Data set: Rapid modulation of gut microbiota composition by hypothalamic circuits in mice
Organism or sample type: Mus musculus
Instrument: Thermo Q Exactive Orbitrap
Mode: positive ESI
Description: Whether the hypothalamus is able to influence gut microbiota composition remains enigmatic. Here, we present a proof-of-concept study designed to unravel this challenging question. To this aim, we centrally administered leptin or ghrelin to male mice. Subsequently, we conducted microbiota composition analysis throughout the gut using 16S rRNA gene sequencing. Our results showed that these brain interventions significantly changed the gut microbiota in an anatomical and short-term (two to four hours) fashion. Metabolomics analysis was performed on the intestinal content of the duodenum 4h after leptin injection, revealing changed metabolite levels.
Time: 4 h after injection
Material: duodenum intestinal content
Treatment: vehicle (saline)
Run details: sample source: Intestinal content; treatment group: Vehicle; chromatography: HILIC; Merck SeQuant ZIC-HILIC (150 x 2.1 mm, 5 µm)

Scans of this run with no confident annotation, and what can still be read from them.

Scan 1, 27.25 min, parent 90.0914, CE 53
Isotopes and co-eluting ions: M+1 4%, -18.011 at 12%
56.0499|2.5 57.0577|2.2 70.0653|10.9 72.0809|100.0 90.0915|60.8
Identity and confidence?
[M+H]+ of C4H11NO, probably Dimethylethanolamine, CN(C)CCO.
Possible structures for C4H11NO [M+H]+ (probability): Dimethylethanolamine, CN(C)CCO, p=77%; other, p=23%
Annotated peaks: 72.0809 C4H10N+ (H2O lost); 90.0915 precursor

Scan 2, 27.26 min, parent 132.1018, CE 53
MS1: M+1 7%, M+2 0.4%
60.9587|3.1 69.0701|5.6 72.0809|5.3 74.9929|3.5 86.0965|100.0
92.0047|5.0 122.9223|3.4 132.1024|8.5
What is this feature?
[M+H]+ of C6H13NO2; a weak lead is Leucine, CC(C)CC(N)C(=O)O or something close to it.
Possible structures for C6H13NO2 [M+H]+ (probability): Leucine, CC(C)CC(N)C(=O)O, p=27%; Isoleucine, CCC(C)C(N)C(=O)O, p=9%; other, p=64%
Annotated peaks: 69.0701 C5H9+ (CH5NO2 lost); 72.0809 C4H10N+ (C2H4O2 lost); 86.0965 C5H12N+ (CH2O2 lost); 132.1024 precursor

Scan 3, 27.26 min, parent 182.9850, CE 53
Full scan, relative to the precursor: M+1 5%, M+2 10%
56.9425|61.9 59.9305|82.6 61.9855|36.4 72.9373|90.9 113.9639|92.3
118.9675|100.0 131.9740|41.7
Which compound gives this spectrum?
Reads as inorganic or metal-containing ion.

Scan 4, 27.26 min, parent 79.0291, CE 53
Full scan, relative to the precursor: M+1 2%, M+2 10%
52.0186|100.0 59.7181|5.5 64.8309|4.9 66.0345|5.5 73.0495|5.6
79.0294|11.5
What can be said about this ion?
C4H3N2+; most likely C4H2N2 as [M+H]+. No structure assigned.
Possible structures for C4H2N2 [M+H]+ (probability): fumaronitrile, N#CC=CC#N, p=14%; 2,6-diazabicyclo[2.2.0]hexa-1(6),2,4-triene, c1nc2ncc1-2, p=4%; other, p=82%
Annotated peaks: 52.0186 C3H2N+ (HCN lost); 79.0294 precursor

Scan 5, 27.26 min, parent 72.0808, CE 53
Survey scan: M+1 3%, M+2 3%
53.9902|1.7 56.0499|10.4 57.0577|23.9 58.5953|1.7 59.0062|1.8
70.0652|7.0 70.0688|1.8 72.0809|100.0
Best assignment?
Composition C4H10N+; not identified further. Possibly formed in the source.
Annotated peaks: 56.0499 C3H6N+ (CH4 lost); 72.0809 precursor

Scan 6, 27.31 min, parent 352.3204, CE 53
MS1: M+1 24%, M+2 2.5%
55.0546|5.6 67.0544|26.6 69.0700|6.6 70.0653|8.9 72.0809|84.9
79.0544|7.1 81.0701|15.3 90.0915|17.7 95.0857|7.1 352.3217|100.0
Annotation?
[M+H]+ of C22H41NO2; a weak lead is 2-(dimethylamino)ethyl (9Z,12Z)-octadeca-9,12-dienoate, CCCCCC=CCC=CCCCCCCCC(=O)OCCN(C)C or something close to it. Class: Fatty Acyls.
Possible structures for C22H41NO2 [M+H]+ (probability): 2-(dimethylamino)ethyl (9Z,12Z)-octadeca-9,12-dienoate, CCCCCC=CCC=CCCCCCCCC(=O)OCCN(C)C, p=55%; N-(1-hydroxybutan-2-yl)octadeca-9,12-dienamide, CCCCCC=CCC=CCCCCCCCC(=O)NC(CC)CO, p=5%; other, p=40%
Annotated peaks: 55.0546 C4H7+; 67.0544 C5H7+; 69.0700 C5H9+; 70.0653 C4H8N+; 72.0809 C4H10N+; 79.0544 C6H7+; 81.0701 C6H9+; 90.0915 C4H12NO+; 95.0857 C7H11+; 352.3217 precursor

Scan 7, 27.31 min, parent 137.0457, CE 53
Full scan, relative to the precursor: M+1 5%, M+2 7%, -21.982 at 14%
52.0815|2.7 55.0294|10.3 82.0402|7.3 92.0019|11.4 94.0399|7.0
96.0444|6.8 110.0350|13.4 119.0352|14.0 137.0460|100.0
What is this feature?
[M+H]+ of C5H4N4O, probably Hypoxanthine, Oc1ncnc2nc[nH]c12.
Possible structures for C5H4N4O [M+H]+ (probability): Hypoxanthine, Oc1ncnc2nc[nH]c12, p=79%; Allopurinol, Oc1ncnc2n[nH]cc12, p=5%; other, p=16%
Annotated peaks: 55.0294 C2H3N2+ (C3H2N2O lost); 82.0402 C3H4N3+ (C2HNO lost); 94.0399 C4H4N3+ (HNCO lost); 110.0350 C4H4N3O+ (HCN lost); 119.0352 C5H3N4+ (H2O lost); 137.0460 precursor

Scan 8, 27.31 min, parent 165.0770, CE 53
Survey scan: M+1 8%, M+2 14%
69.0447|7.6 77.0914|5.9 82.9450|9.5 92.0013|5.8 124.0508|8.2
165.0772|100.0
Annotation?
Composition C7H9N4O+; not identified further. This scan alone may not settle the call.
Annotated peaks: 69.0447 C3H5N2+ (C4H4N2O lost); 92.0013 C4N2O+•; 124.0508 C5H6N3O+ (C2H3N lost); 165.0772 precursor
